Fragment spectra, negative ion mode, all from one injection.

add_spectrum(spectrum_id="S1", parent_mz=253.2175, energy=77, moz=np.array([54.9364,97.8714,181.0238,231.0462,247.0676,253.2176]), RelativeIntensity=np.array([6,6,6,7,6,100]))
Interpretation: The ion is C16H29O2-. Possibly formed in the source. It comes off at 2.2 min.

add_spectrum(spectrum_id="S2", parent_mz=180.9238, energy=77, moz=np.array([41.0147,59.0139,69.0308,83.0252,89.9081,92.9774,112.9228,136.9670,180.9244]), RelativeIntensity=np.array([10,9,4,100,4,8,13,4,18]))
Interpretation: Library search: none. No confident formula. It comes off at 2.2 min.

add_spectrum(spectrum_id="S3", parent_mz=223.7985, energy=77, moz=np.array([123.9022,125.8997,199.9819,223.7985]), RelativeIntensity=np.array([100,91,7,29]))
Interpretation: Likely inorganic or metal-containing ion. This scan alone may not settle the call. (p = 0.78). It comes off at 2.3 min.

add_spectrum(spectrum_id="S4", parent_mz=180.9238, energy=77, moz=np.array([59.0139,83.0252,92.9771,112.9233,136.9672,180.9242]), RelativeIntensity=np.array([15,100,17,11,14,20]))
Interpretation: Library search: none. No confident formula. It comes off at 2.3 min.

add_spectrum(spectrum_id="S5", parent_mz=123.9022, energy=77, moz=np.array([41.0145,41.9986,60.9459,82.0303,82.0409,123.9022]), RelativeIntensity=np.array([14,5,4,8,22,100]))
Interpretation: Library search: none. No confident formula. It comes off at 2.2 min.

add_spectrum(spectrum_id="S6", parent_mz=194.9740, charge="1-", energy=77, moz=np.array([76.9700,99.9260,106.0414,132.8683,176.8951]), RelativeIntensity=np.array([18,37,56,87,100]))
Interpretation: Likely inorganic or metal-containing ion. (p = 0.80) The spectrum may be mixed. It comes off at 2.3 min.

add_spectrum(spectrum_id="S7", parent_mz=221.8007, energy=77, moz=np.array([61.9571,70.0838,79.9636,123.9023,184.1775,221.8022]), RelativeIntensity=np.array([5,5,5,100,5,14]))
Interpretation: Likely inorganic or metal-containing ion. (p = 0.65). It comes off at 2.2 min.

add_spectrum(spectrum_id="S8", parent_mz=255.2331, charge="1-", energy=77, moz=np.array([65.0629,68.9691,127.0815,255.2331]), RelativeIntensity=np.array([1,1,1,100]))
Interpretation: Tentative composition C16H31O2-. Possibly formed in the source. It comes off at 2.2 min.

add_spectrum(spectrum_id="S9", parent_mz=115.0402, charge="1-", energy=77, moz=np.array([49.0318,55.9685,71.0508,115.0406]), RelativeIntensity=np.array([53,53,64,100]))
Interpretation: Ion C5H7O3-, likely [M-H]- of C5H8O3; structure open. It comes off at 2.3 min.

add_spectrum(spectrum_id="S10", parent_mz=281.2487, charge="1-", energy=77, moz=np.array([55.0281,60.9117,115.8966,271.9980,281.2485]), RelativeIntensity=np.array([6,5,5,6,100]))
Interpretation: The ion is C18H33O2-. Possibly formed in the source. It comes off at 2.3 min.

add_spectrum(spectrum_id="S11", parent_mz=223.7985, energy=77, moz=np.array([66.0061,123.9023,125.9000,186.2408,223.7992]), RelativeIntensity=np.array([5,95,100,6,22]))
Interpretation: Likely inorganic or metal-containing ion. (p = 0.65). It comes off at 2.2 min.

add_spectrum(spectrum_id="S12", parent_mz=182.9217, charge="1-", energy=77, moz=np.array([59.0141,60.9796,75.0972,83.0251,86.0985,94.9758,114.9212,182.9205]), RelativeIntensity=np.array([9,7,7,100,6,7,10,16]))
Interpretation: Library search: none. No confident formula. It comes off at 2.2 min.

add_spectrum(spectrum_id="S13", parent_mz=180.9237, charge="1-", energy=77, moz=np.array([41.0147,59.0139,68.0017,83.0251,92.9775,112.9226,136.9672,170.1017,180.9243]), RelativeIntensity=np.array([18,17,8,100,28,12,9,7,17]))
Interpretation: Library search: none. No confident formula. It comes off at 2.3 min.

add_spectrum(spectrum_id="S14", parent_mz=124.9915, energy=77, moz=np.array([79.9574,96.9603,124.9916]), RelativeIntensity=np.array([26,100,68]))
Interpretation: [M-H]- of C2H6O4S; best candidate, uncertain: Isethionic acid, O=S(=O)(O)CCO. (p = 0.59). It comes off at 2.2 min.
Fragment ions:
96.9603: HO4S- (loss of C2H4)
124.9916: precursor
Candidates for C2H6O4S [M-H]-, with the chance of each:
Isethionic acid, O=S(=O)(O)CCO (0.59)
Ethyl sulfate, CCOS(=O)(=O)O (0.27)
none of these (0.14)

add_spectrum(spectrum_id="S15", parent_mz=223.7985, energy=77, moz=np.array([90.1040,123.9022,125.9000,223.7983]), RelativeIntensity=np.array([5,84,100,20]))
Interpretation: Likely inorganic or metal-containing ion. This scan alone may not settle the call. (p = 0.78). It comes off at 2.2 min.

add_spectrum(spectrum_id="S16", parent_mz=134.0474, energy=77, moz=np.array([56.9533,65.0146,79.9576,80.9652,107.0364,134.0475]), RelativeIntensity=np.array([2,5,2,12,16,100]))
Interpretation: [M-H]- of C5H5N5, probably Adenine, Nc1nc[nH]c2ncnc1-2. (p = 0.72). It comes off at 2.2 min.
Fragment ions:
65.0146: C3HN2- (loss of C2H3N3)
107.0364: C4H3N4- (loss of HCN)
134.0475: precursor
Candidates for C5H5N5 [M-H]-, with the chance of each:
Adenine, Nc1nc[nH]c2ncnc1-2 (0.72)
1H-Pyrazolo[3,4-d]pyrimidin-4-amine, Nc1ncnc2[nH]ncc12 (0.04)
none of these (0.24)

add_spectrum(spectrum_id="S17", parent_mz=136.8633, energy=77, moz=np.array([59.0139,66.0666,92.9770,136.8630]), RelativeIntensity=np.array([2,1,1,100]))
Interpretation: Likely inorganic or metal-containing ion. This scan alone may not settle the call. (p = 0.77). It comes off at 2.3 min.

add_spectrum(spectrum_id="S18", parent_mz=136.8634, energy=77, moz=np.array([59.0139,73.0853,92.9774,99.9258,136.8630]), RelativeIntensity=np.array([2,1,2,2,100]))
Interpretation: Likely inorganic or metal-containing ion. This scan alone may not settle the call. (p = 0.78). It comes off at 2.3 min.

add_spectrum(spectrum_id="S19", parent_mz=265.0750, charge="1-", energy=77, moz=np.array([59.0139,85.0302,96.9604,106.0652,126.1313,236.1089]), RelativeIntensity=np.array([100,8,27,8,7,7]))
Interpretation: Tentative composition C10H17O6S-. This scan alone may not settle the call. (p = 0.87). It comes off at 2.2 min.
Fragment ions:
59.0139: C2H3O2-
85.0302: C4H5O2- (loss of C6H12O4S)
96.9604: HO4S- (loss of C10H16O2)

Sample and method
Mass spectrometer: Thermo Orbitrap Exploris 240
Run type: pooled QC
This injection: material: Bacterial cells
Project: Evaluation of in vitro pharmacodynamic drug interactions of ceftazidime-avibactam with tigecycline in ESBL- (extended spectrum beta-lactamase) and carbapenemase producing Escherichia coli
